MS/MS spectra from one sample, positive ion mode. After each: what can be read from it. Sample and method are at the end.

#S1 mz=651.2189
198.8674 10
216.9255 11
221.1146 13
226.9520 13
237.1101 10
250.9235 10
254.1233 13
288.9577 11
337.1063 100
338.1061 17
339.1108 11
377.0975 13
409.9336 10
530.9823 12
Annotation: Tentative composition C36H36NaO10+. RT 8.0 min.

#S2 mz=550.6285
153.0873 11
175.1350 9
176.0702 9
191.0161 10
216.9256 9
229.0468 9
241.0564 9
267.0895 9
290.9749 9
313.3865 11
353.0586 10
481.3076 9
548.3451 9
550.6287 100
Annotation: Tentative composition C38H80N+. RT 12.4 min.

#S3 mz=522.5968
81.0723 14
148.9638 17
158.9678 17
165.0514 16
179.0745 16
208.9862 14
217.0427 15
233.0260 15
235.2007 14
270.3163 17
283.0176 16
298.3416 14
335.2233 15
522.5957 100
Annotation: Tentative composition C36H76N+. Much of the strong signal is not assigned to this ion. RT 11.7 min.

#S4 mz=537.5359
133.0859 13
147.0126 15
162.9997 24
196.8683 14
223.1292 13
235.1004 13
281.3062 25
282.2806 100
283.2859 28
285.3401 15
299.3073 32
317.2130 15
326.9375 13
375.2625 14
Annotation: Tentative composition C34H69N2O2+. RT 12.8 min.

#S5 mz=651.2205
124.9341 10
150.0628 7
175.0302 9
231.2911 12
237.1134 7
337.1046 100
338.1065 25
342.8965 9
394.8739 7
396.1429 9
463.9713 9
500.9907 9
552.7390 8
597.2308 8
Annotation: Tentative composition C36H36NaO10+. RT 4.0 min.

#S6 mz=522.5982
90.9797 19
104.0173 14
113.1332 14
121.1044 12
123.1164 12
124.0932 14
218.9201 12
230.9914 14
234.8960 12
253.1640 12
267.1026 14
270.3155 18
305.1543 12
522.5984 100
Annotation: Assigned ions: 270.3155 C18H40N+, 113.1332 C8H17+. Tentative composition C36H76N+. Much of the strong signal is not assigned to this ion. RT 11.6 min.

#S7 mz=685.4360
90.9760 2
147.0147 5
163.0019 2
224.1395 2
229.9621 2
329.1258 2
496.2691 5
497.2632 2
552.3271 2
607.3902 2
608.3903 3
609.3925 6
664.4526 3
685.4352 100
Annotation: Precursor loses C6H6 to 607.3902. Tentative composition C42H63NaO4P+. Another ion of the same compound would help confirm this. RT 11.0 min.

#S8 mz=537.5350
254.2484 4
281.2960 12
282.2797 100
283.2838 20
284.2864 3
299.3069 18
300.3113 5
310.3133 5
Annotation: Tentative composition C34H69N2O2+. This scan alone may not settle the call. RT 12.1 min.
Possible structures for C34H68N2O2 [M+H]+ (probability): N-[2-(hexadecanoylamino)ethyl]hexadecanamide, CCCCCCCCCCCCCCCC(=O)NCCNC(=O)CCCCCCCCCCCCCCC, p=0.25; 2-hexyl-N-[2-(2-hexyldecanoylamino)ethyl]decanamide, CCCCCCCCC(CCCCCC)C(=O)NCCNC(=O)C(CCCCCC)CCCCCCCC, p=0.04; none of these, p=0.71

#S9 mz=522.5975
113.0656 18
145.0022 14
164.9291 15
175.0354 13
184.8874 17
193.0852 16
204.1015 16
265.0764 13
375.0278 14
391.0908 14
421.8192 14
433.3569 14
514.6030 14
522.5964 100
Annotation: Tentative composition C36H76N+. Much of the strong signal is not assigned to this ion. RT 9.7 min.

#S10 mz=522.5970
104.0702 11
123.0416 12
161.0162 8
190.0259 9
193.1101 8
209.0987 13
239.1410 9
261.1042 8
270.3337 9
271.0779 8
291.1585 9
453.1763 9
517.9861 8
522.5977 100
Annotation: Tentative composition C36H76N+. RT 10.1 min.

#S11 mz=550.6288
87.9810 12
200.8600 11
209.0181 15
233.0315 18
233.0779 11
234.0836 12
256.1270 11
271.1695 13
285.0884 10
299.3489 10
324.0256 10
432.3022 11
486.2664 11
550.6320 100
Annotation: Tentative composition C38H80N+. Much of the strong signal is not assigned to this ion. RT 10.8 min.

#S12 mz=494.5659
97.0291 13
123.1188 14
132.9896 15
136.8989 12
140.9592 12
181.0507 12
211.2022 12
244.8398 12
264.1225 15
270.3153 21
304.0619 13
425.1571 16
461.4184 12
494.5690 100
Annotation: Tentative composition C34H72N+. Much of the strong signal is not assigned to this ion. RT 9.5 min.

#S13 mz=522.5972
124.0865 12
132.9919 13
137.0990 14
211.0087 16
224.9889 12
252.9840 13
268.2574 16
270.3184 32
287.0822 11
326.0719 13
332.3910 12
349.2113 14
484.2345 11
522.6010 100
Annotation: Tentative composition C36H76N+. Much of the strong signal is not assigned to this ion. RT 11.4 min.

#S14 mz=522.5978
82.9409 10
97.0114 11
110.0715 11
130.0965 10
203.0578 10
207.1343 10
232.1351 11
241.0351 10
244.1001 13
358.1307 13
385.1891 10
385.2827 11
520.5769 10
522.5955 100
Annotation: Tentative composition C36H76N+. RT 12.2 min.

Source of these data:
MS platform: maXis
Study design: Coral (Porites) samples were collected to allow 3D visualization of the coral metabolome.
Run type: blank
Project: 3D Coral Metabolomics
MassIVE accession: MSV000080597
